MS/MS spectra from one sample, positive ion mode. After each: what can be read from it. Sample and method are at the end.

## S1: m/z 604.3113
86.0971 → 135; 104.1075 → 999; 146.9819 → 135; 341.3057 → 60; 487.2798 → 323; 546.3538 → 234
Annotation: Fragments with one fitting formula: 104.1075 C5H14NO+, 86.0971 C5H12N+. No confident formula. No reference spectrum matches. Retention 5.4 min.

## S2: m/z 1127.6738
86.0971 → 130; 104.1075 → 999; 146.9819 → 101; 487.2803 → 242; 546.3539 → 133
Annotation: Fragments with one fitting formula: 104.1075 C5H14NO+, 86.0971 C5H12N+. No confident formula. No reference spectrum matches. Retention 5.4 min.

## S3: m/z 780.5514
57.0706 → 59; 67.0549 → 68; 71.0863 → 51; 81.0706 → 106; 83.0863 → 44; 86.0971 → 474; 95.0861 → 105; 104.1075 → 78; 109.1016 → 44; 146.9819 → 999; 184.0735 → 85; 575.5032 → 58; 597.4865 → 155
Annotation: Ion C42H80NNaO8P+, likely [M+Na]+ of C42H80NO8P; structure open. Class: Glycerophospholipids. Retention 5.4 min.
Assigned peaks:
57.0706 C4H9+
67.0549 C5H7+
71.0863 C5H11+
81.0706 C6H9+
83.0863 C6H11+
86.0971 C5H12N+
95.0861 C7H11+
104.1075 C5H14NO+
109.1016 C8H13+
146.9819 C2H5NaO4P+

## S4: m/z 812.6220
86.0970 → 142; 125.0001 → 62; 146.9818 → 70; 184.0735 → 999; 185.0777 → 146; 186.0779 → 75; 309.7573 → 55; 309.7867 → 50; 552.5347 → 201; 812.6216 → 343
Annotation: Likely the lipid PC 38:3 (C46H86NO8P, [M+H]+). Retention 5.5 min.
Assigned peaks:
86.0970 C5H12N+
125.0001 C2H6O4P+
184.0735 C5H15NO4P+
552.5347 C35H70NO3+
812.6216 precursor

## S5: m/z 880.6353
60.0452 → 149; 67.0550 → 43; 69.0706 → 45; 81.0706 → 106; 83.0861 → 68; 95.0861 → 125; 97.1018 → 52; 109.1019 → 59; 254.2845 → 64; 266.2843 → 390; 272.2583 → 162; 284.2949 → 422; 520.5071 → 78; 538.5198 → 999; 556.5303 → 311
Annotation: Precursor loses C12H20O10 to 556.5303. Fragments with one fitting formula: 109.1019 C8H13+, 97.1018 C7H13+, 95.0861 C7H11+, 83.0861 C6H11+, 81.0706 C6H9+, 60.0452 C2H6NO+. No confident formula. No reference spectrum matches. Retention 5.5 min.

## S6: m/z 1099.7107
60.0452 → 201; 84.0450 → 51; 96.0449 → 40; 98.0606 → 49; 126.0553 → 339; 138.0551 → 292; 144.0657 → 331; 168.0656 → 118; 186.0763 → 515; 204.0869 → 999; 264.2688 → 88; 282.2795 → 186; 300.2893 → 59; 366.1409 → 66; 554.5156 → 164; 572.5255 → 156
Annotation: Ion formula probably C54H103N2O20+. Retention 5.6 min.
Assigned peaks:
60.0452 C2H6NO+
84.0450 C4H6NO+
96.0449 C5H6NO+
98.0606 C5H8NO+
126.0553 C6H8NO2+
138.0551 C7H8NO2+
144.0657 C6H10NO3+
168.0656 C8H10NO3+
186.0763 C8H12NO4+
204.0869 C8H14NO5+
264.2688 C18H34N+
282.2795 C18H36NO+
300.2893 C18H38NO2+
366.1409 C14H24NO10+

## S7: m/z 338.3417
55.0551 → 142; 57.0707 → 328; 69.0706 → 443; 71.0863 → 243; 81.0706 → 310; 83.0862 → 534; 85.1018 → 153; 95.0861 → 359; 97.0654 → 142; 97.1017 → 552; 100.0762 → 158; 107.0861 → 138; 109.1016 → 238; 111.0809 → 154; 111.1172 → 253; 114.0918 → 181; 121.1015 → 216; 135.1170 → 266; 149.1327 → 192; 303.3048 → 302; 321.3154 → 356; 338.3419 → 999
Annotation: Ion C22H44NO+, likely [M+H]+ of C22H43NO; structure open. Class: Fatty Acyls. Retention 5.6 min.
Assigned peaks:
55.0551 C4H7+
57.0707 C4H9+
69.0706 C5H9+
71.0863 C5H11+
81.0706 C6H9+
83.0862 C6H11+
85.1018 C6H13+
95.0861 C7H11+
97.0654 C6H9O+
97.1017 C7H13+
100.0762 C5H10NO+
107.0861 C8H11+
109.1016 C8H13+
111.0809 C7H11O+
111.1172 C8H15+
114.0918 C6H12NO+
121.1015 C9H13+
135.1170 C10H15+
149.1327 C11H17+ (loss of C11H27NO)
303.3048 C22H39+ (loss of H2O + NH3)
321.3154 C22H41O+ (loss of NH3)
338.3419 precursor

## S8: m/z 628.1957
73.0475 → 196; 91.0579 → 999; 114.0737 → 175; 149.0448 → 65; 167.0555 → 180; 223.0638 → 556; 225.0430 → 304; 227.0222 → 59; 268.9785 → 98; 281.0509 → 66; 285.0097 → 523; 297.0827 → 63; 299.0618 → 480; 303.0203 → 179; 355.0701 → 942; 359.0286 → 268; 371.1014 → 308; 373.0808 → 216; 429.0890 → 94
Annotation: Reads as siloxane background ion. Retention 5.7 min.

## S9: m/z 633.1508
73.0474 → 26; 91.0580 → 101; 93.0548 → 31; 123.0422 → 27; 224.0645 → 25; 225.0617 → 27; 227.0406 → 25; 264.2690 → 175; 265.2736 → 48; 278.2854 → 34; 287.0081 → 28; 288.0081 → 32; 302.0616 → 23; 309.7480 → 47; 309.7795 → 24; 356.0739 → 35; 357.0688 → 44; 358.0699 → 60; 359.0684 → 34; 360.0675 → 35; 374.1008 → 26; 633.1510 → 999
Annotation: Fragments with one fitting formula: 93.0548 C3H9O3+. No confident formula. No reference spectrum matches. Retention 5.7 min.

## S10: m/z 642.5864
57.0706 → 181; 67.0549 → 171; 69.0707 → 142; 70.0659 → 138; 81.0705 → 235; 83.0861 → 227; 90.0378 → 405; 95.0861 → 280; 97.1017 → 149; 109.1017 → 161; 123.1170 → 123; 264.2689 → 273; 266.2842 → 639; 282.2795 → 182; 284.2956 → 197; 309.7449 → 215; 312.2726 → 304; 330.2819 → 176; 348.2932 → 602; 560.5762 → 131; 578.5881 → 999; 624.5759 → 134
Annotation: Ion C39H80NO3S+, likely [M+H]+ of C39H79NO3S; structure open. Retention 5.7 min.
Assigned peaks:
57.0706 C4H9+
67.0549 C5H7+
69.0707 C5H9+
70.0659 C4H8N+
81.0705 C6H9+
83.0861 C6H11+
90.0378 C3H8NS+
95.0861 C7H11+
97.1017 C7H13+
109.1017 C8H13+
123.1170 C9H15+
264.2689 C18H34N+
266.2842 C18H36N+
282.2795 C18H36NO+
284.2956 C18H38NO+
312.2726 C19H38NS+
348.2932 C19H42NO2S+
560.5762 C38H74NO+ (loss of CH6O2S)
578.5881 C38H76NO2+ (loss of CH4OS)
624.5759 C39H78NO2S+ (loss of H2O)

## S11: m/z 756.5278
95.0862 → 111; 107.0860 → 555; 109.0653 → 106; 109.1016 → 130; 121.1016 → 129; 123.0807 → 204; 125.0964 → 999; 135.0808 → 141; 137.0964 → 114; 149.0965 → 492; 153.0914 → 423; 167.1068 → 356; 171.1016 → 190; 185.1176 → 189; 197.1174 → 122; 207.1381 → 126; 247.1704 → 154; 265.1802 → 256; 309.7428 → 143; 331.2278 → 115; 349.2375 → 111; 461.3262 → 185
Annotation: [M+NH4]+ of C41H70O11; a weak lead is COCC1(O)OC(C2CC(C)C(C3(C)CCC(C4(C)CC(C)C5(OC(CC6CCC(C)C(C(C)C(=O)O)O6)CC(OC)C5C)O4)O3)O2)C(C)CC1C or something close to it. Retention 5.8 min.
Assigned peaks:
95.0862 C7H11+
107.0860 C8H11+
109.0653 C7H9O+
109.1016 C8H13+
121.1016 C9H13+
123.0807 C8H11O+
125.0964 C8H13O+
135.0808 C9H11O+
137.0964 C9H13O+
149.0965 C10H13O+
153.0914 C9H13O2+
167.1068 C10H15O2+
171.1016 C9H15O3+
185.1176 C10H17O3+
197.1174 C11H17O3+
207.1381 C13H19O2+
247.1704 C16H23O2+
265.1802 C16H25O3+
331.2278 C21H31O3+
349.2375 C21H33O4+
461.3262 C28H45O5+

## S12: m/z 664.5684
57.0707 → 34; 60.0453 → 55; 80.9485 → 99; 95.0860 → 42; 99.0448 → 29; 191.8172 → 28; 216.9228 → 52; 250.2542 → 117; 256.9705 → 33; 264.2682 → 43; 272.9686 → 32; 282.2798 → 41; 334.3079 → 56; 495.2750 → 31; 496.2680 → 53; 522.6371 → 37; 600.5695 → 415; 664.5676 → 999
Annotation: Ion C39H79NNaO3S+, likely [M+Na]+ of C39H79NO3S; structure open. This ion alone may not settle the call. Retention 5.8 min.
Assigned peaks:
57.0707 C4H9+
60.0453 C2H6NO+
95.0860 C7H11+
99.0448 C5H7O2+
250.2542 C17H32N+
282.2798 C18H36NO+
334.3079 C20H41NNaO+
600.5695 C38H75NNaO2+ (loss of CH4OS)
664.5676 precursor

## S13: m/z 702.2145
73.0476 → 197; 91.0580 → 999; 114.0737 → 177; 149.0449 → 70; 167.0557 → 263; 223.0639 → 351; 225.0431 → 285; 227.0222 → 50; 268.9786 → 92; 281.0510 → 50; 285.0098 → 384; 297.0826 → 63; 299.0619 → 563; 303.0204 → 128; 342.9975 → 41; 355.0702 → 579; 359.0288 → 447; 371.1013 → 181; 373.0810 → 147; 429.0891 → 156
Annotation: Reads as siloxane background ion. Retention 5.8 min.

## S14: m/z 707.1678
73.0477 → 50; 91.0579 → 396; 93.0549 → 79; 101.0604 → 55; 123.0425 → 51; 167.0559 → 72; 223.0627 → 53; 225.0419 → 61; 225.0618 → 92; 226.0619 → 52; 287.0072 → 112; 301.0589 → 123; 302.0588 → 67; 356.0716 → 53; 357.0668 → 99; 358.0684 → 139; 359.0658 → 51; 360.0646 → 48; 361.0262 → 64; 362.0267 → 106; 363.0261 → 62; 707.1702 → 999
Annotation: Fragments with one fitting formula: 101.0604 C5H9O2+, 93.0549 C3H9O3+. No confident formula. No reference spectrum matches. Retention 5.8 min.

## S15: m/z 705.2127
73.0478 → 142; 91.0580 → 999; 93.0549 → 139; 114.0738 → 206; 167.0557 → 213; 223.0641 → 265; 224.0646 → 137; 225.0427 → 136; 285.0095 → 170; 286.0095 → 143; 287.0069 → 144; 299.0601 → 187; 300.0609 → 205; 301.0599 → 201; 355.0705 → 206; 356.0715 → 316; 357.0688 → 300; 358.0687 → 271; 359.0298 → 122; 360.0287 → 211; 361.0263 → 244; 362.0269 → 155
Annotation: Fragments with one fitting formula: 93.0549 C3H9O3+. No confident formula. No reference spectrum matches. Retention 5.8 min.

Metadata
Instrument: Q Exactive
Run type: blank
Data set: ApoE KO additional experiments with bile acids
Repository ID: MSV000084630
